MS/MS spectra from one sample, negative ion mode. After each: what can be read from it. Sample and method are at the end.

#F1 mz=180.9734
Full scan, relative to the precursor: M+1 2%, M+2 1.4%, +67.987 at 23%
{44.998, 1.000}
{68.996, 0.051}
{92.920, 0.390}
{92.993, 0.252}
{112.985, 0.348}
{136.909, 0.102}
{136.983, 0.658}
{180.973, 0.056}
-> Reads as inorganic or metal-containing ion. RT = 598 s CE 20.

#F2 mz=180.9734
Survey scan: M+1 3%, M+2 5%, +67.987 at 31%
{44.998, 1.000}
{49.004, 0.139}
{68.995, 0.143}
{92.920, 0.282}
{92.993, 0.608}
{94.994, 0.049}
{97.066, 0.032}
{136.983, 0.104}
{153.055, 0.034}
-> Formula candidates: C4H6O4PS- (40% of fragment height). Losses from the precursor: CO2 to 136.983. RT = 655 s CE 35.

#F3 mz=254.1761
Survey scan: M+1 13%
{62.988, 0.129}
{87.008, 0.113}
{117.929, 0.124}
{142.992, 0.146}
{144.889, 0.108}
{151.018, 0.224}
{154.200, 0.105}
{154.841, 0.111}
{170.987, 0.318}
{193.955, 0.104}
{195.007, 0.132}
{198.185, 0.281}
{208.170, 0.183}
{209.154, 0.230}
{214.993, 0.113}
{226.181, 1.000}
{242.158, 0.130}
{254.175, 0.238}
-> Ion formula C14H24NO3-; adduct and structure open. RT = 711 s CE 20.

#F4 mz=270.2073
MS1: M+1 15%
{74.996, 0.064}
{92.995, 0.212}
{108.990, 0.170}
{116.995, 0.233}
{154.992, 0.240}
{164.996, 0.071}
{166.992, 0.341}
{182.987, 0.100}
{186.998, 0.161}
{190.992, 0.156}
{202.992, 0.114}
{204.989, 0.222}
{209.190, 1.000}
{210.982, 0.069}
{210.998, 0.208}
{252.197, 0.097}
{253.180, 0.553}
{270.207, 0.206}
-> Ion formula probably C15H28NO3-. Much of the strong signal is not assigned to this ion. RT = 777 s CE 35.

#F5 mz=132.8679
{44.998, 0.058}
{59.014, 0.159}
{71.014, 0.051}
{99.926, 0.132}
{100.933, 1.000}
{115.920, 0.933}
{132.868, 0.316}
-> No confident match or formula. RT = 1043 s CE 35.

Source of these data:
Source: Homo sapiens
Instrument: Thermo Orbitrap Fusion Lumos Tribrid
Preparation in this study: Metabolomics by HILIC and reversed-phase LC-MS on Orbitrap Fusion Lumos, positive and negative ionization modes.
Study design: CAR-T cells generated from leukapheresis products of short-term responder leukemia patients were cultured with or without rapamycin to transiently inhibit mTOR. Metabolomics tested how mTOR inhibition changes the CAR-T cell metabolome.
Method: reversed-phase negative mode
Health: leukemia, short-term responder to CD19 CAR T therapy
Material: CAR-T cells
Treatment: untreated control
Dataset: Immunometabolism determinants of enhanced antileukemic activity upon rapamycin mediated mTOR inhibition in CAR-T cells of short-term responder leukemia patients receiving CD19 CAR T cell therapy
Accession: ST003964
